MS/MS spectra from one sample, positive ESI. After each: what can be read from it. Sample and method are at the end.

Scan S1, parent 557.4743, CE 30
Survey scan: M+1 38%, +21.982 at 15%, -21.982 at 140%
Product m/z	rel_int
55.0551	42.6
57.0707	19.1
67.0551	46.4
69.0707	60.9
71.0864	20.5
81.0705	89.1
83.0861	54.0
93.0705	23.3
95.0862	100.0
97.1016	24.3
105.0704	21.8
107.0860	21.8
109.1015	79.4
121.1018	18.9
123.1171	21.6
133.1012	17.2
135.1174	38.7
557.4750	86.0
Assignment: Low-mass fragments fit 135.1174 C10H15+, 133.1012 C10H13+, 123.1171 C9H15+, 121.1018 C9H13+, 109.1015 C8H13+, 107.0860 C8H11+, 105.0704 C8H9+, 97.1016 C7H13+, 95.0862 C7H11+, 93.0705 C7H9+, 83.0861 C6H11+, 81.0705 C6H9+, 71.0864 C5H11+, 69.0707 C5H9+, 67.0551 C5H7+, 57.0707 C4H9+, 55.0551 C4H7+. Observed at 10.3 min.

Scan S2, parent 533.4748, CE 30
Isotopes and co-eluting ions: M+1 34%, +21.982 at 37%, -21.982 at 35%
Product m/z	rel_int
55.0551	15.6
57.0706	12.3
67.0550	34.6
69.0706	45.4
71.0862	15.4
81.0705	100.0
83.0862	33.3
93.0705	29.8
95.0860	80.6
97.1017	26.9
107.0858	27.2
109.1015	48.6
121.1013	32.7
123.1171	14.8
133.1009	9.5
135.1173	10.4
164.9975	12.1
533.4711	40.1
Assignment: Low-mass fragments fit 135.1173 C10H15+, 123.1171 C9H15+, 121.1013 C9H13+, 109.1015 C8H13+, 107.0858 C8H11+, 97.1017 C7H13+, 95.0860 C7H11+, 93.0705 C7H9+, 83.0862 C6H11+, 81.0705 C6H9+, 71.0862 C5H11+, 69.0706 C5H9+, 67.0550 C5H7+, 57.0706 C4H9+, 55.0551 C4H7+. Ranked ion formulas (unconfirmed): C31H65O6+, score 0.26; C35H65OS+, score 0.08. Observed at 10.2 min.

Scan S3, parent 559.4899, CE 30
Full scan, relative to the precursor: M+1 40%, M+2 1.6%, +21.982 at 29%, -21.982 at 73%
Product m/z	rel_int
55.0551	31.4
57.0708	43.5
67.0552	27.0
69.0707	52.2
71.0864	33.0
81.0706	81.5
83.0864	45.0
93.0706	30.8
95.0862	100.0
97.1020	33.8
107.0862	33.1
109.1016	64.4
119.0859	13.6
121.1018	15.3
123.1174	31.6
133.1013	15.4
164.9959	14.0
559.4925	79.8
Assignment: Low-mass fragments fit 133.1013 C10H13+, 123.1174 C9H15+, 121.1018 C9H13+, 119.0859 C9H11+, 109.1016 C8H13+, 107.0862 C8H11+, 97.1020 C7H13+, 95.0862 C7H11+, 93.0706 C7H9+, 83.0864 C6H11+, 81.0706 C6H9+, 71.0864 C5H11+, 69.0707 C5H9+, 67.0552 C5H7+, 57.0708 C4H9+, 55.0551 C4H7+. Ranked ion formulas (unconfirmed): C40H63O+, score 0.42. Observed at 10.2 min.

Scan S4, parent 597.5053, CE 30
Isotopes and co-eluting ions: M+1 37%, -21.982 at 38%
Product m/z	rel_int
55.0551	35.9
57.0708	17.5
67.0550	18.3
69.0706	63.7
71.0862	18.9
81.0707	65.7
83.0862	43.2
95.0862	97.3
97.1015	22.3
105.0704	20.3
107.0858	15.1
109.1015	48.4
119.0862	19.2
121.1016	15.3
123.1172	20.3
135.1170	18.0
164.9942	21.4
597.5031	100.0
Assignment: Low-mass fragments fit 135.1170 C10H15+, 123.1172 C9H15+, 121.1016 C9H13+, 119.0862 C9H11+, 109.1015 C8H13+, 107.0858 C8H11+, 105.0704 C8H9+, 97.1015 C7H13+, 95.0862 C7H11+, 83.0862 C6H11+, 81.0707 C6H9+, 71.0862 C5H11+, 69.0706 C5H9+, 67.0550 C5H7+, 57.0708 C4H9+, 55.0551 C4H7+. Observed at 10.3 min.

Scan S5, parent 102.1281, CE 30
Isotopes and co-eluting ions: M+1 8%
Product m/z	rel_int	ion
58.0660	7.8	C3H8N+
60.0453	0.5
72.0816	3.4	C4H10N+
74.0608	2.3
74.0972	21.2	C4H12N+
102.1282	100.0	C6H16N+ (precursor)
Assignment: [M+H]+ of C6H15N, probably Triethylamine, CCN(CC)CC. Class: Organonitrogen compounds. Observed at 10.3 min.
Candidates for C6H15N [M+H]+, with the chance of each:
- Triethylamine, CCN(CC)CC: 0.77
- something else: 0.23

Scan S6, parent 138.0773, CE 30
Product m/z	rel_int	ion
67.0299	9.8	C3H3N2+
69.0455	12.9	C3H5N2+
70.0409	54.2
94.0407	100.0	C4H4N3+
111.0071	7.7
121.0513	87.7	C5H5N4+
138.0775	30.6	C5H8N5+ (precursor)
Assignment: C5H8N5+; most likely C5H7N5 as [M+H]+. No structure assigned. The spectrum may be mixed. Observed at 10.3 min.

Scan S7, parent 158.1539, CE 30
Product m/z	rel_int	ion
57.0707	15.4	C4H9+
60.0843	11.5
102.0920	58.4	C5H12NO+
139.9425	14.9
158.1542	100.0	C9H20NO+ (precursor)
Assignment: C9H20NO+; most likely C9H19NO as [M+H]+. No structure assigned. The spectrum may be mixed. Observed at 10.2 min.
Candidates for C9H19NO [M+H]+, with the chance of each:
- N,N-dibutylformamide, CCCCN(C=O)CCCC: 0.25
- N-tert-butyl-2,2-dimethylpropanamide, CC(C)(C)NC(=O)C(C)(C)C: 0.05
- something else: 0.70

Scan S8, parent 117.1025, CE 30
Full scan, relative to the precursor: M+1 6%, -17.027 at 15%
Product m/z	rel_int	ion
72.0452	67.4	C3H6NO+
74.0972	100.0	C4H12N+
100.0763	57.4	C5H10NO+
117.1024	13.6	C5H13N2O+ (precursor)
Assignment: [M+H]+ of C5H12N2O, probably 1,1-diethylurea, CCN(CC)C(N)=O. Class: Organic carbonic acids and derivatives. Observed at 10.3 min.
Candidates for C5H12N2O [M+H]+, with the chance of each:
- 1,1-diethylurea, CCN(CC)C(N)=O: 0.75
- something else: 0.25

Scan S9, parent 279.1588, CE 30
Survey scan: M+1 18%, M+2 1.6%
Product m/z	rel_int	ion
57.0708	9.1	C4H9+
121.0287	2.0
149.0234	100.0	C8H5O3+
150.0271	4.2
Assignment: Tentatively Dibutyl phthalate, CCCCOC(=O)c1ccccc1C(=O)OCCCC or a related isomer (C16H22O4, [M+H]+). Class: Benzene and substituted derivatives. Observed at 10.3 min.
Candidates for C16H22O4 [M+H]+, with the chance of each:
- Dibutyl phthalate, CCCCOC(=O)c1ccccc1C(=O)OCCCC: 0.68
- Diisobutyl phthalate, CC(C)COC(=O)c1ccccc1C(=O)OCC(C)C: 0.09
- something else: 0.23

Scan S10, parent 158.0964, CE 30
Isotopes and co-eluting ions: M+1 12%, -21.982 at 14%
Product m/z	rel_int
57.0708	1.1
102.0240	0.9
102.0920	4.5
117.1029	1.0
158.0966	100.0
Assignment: Tentative composition C11H12N+. A better scan would help confirm this. Observed at 10.2 min.

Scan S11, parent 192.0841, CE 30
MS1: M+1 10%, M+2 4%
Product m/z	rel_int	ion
79.8847	1.5
119.0496	7.1
149.0296	11.5	C8H7NS+•
150.0371	10.8	C8H8NS+
163.0451	14.6	C9H9NS+•
164.9745	2.5
165.0309	1.6
188.0685	1.7
192.0843	100.0	C11H14NS+ (precursor)
Assignment: Tentative composition C11H14NS+. This spectrum alone may not be enough to confirm it. Observed at 10.3 min.

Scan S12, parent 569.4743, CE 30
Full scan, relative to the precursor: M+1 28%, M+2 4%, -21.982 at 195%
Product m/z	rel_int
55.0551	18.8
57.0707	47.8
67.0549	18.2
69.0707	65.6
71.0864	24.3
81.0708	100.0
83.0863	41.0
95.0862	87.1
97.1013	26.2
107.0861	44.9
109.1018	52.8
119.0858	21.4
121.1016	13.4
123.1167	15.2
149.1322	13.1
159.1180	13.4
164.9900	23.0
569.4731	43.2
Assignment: Low-mass fragments fit 159.1180 C12H15+, 123.1167 C9H15+, 121.1016 C9H13+, 119.0858 C9H11+, 109.1018 C8H13+, 107.0861 C8H11+, 97.1013 C7H13+, 95.0862 C7H11+, 83.0863 C6H11+, 81.0708 C6H9+, 71.0864 C5H11+, 69.0707 C5H9+, 67.0549 C5H7+, 57.0707 C4H9+, 55.0551 C4H7+. Observed at 10.3 min.

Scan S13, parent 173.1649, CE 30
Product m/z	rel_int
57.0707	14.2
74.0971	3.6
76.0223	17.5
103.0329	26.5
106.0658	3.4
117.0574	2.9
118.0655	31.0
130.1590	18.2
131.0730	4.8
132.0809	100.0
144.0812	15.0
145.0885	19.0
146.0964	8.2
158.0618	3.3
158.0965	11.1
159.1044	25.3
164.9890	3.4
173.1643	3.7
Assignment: Tentative composition C9H21N2O+. This spectrum alone may not be enough to confirm it. Much of the strong signal is not assigned to this ion. The spectrum may be mixed. Observed at 10.3 min.

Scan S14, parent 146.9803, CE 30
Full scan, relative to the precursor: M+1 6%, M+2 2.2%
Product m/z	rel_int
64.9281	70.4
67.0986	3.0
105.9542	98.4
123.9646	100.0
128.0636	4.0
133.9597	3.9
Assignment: Reads as inorganic or metal-containing ion. Observed at 10.3 min.

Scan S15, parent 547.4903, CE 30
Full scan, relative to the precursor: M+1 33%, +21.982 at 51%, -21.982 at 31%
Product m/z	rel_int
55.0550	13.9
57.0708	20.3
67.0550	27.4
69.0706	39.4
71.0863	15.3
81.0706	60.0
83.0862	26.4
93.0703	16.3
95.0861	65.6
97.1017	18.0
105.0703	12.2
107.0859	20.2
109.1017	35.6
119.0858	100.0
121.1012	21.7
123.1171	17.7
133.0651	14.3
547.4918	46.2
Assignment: Low-mass fragments fit 123.1171 C9H15+, 121.1012 C9H13+, 119.0858 C9H11+, 109.1017 C8H13+, 107.0859 C8H11+, 105.0703 C8H9+, 97.1017 C7H13+, 95.0861 C7H11+, 93.0703 C7H9+, 83.0862 C6H11+, 81.0706 C6H9+, 71.0863 C5H11+, 69.0706 C5H9+, 67.0550 C5H7+, 57.0708 C4H9+, 55.0550 C4H7+. Ranked ion formulas (unconfirmed): C36H67OS+, score 0.17. Observed at 10.3 min.

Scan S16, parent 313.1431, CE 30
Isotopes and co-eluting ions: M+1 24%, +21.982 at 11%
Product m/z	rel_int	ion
91.0549	100.0	C7H7+
149.0236	26.0	C8H5O3+
164.9329	2.7
164.9945	5.7
259.1587	2.4
264.3106	2.5
Assignment: Tentatively Benzyl butyl phthalate, CCCCOC(=O)c1ccccc1C(=O)OCc1ccccc1 or a related isomer (C19H20O4, [M+H]+). Class: Benzene and substituted derivatives. Observed at 10.2 min.
Candidates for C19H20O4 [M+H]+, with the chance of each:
- Benzyl butyl phthalate, CCCCOC(=O)c1ccccc1C(=O)OCc1ccccc1: 0.64
- something else: 0.36

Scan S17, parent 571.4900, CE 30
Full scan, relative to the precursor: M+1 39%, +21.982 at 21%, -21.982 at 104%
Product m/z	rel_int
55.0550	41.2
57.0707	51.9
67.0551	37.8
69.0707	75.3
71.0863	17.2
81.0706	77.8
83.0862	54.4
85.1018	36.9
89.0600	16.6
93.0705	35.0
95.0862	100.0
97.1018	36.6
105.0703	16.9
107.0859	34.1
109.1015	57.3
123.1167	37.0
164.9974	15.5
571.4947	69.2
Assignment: Low-mass fragments fit 123.1167 C9H15+, 109.1015 C8H13+, 107.0859 C8H11+, 105.0703 C8H9+, 97.1018 C7H13+, 95.0862 C7H11+, 93.0705 C7H9+, 89.0600 C4H9O2+, 85.1018 C6H13+, 83.0862 C6H11+, 81.0706 C6H9+, 71.0863 C5H11+, 69.0707 C5H9+, 67.0551 C5H7+, 57.0707 C4H9+, 55.0550 C4H7+. Observed at 10.2 min.

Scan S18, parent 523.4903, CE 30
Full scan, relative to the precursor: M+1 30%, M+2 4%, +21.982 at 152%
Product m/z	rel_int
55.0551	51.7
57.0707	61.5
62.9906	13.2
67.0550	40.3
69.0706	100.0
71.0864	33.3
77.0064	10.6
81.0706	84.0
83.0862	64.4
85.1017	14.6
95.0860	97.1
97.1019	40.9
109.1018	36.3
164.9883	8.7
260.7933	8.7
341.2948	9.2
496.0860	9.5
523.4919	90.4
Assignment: Ranked ion formulas (unconfirmed): C34H67OS+, score 0.55. If right, neutral C34H66OS, [M+H]+. If C34H67OS+: assigned ions: 109.1018 C8H13+, 97.1019 C7H13+, 95.0860 C7H11+, 85.1017 C6H13+, 83.0862 C6H11+, 81.0706 C6H9+, 77.0064 C2H5OS+, 71.0864 C5H11+, 69.0706 C5H9+, 67.0550 C5H7+, 62.9906 CH3OS+, 57.0707 C4H9+, 55.0551 C4H7+. Observed at 10.3 min.

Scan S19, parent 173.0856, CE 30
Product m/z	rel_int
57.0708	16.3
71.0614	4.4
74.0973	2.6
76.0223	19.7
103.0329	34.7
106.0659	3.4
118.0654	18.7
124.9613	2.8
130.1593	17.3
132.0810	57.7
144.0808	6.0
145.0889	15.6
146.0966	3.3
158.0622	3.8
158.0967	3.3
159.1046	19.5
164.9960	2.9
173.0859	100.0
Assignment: Tentative composition C6H13N4S+. The spectrum may be mixed. Observed at 10.3 min.

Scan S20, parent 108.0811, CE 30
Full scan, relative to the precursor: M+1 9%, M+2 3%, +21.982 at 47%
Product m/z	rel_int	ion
67.0551	2.6	C5H7+
93.0579	9.2	C6H7N+•
108.0812	100.0	C7H10N+ (precursor)
Assignment: C7H10N+; most likely C7H9N as [M+H]+. No structure assigned. Observed at 10.3 min.
Candidates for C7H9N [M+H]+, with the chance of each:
- 3-ethylpyridine, CCc1cccnc1: 0.37
- N-Methylaniline, CNc1ccccc1: 0.06
- 4-Methylaniline, Cc1ccc(N)cc1: 0.05
- something else: 0.52

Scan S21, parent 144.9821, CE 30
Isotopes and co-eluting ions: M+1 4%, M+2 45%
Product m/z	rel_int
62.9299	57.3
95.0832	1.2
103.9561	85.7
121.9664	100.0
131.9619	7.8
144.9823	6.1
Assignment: Reads as inorganic or metal-containing ion. Observed at 10.3 min.

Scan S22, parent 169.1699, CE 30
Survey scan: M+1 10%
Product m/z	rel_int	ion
57.0709	54.2	C4H9+
86.0971	100.0	C5H12N+
110.9383	14.6
113.1065	13.1
165.0465	14.2
169.1699	24.4	C10H21N2+ (precursor)
Assignment: C10H21N2+; most likely C10H20N2 as [M+H]+. No structure assigned. Observed at 10.2 min.
Candidates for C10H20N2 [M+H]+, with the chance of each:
- 4-Piperidinopiperidine, C1CCN(C2CCNCC2)CC1: 0.26
- 3-methyl-2-[(2-methylpropylamino)methyl]butanenitrile, CC(C)CNCC(C#N)C(C)C: 0.04
- N'-tert-butyl-N-(3-methylbut-1-en-2-yl)methanimidamide, C=C(NC=NC(C)(C)C)C(C)C: 0.03
- something else: 0.67

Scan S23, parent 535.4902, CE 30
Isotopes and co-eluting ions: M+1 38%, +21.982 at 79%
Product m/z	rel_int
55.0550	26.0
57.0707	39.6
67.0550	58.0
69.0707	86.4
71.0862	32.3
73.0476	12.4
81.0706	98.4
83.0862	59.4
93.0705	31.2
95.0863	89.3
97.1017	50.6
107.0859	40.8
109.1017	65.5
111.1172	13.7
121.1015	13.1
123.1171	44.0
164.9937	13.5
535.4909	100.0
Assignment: Low-mass fragments fit 123.1171 C9H15+, 121.1015 C9H13+, 111.1172 C8H15+, 109.1017 C8H13+, 107.0859 C8H11+, 97.1017 C7H13+, 95.0863 C7H11+, 93.0705 C7H9+, 83.0862 C6H11+, 81.0706 C6H9+, 71.0862 C5H11+, 69.0707 C5H9+, 67.0550 C5H7+, 57.0707 C4H9+, 55.0550 C4H7+. Ranked ion formulas (unconfirmed): C35H67OS+, score 0.09. Observed at 10.3 min.

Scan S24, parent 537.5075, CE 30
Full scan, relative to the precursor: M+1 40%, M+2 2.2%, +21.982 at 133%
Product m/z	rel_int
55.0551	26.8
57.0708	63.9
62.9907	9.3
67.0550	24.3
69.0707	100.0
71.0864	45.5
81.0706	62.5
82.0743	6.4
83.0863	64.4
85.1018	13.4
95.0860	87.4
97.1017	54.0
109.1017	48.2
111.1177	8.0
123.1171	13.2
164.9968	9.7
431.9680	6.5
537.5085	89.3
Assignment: Low-mass fragments fit 123.1171 C9H15+, 111.1177 C8H15+, 109.1017 C8H13+, 97.1017 C7H13+, 95.0860 C7H11+, 85.1018 C6H13+, 83.0863 C6H11+, 81.0706 C6H9+, 71.0864 C5H11+, 69.0707 C5H9+, 67.0550 C5H7+, 57.0708 C4H9+, 55.0551 C4H7+. Ranked ion formulas (unconfirmed): C35H69OS+, score 0.26. Observed at 10.3 min.

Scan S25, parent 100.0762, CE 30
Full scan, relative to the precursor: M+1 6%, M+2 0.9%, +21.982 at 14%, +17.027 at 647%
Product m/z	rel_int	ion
55.0551	21.2	C4H7+
58.0295	4.3	C2H4NO+
60.0453	14.3	C2H6NO+
65.9455	1.0
69.0343	2.8	C4H5O+
83.0862	33.3
93.8669	1.1
100.0762	100.0	C5H10NO+ (precursor)
Assignment: Tentative composition C5H10NO+. Observed at 10.3 min.
Candidates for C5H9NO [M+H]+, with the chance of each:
- alpha-Valerolactam, CCCC1NC1=O: 0.10
- something else: 0.90

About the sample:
Organism: Homo sapiens
Acquired on: Thermo Q Exactive Orbitrap
Run details: material: cultured cells; strain: 5637 bladder cancer cell line; treatment: normoxia (control); time: 24 h; method: positive mode, reversed phase; chromatography: Reversed phase; Acquity UPLC HSS T3 (150 x 2.1mm,1.8um)
Study: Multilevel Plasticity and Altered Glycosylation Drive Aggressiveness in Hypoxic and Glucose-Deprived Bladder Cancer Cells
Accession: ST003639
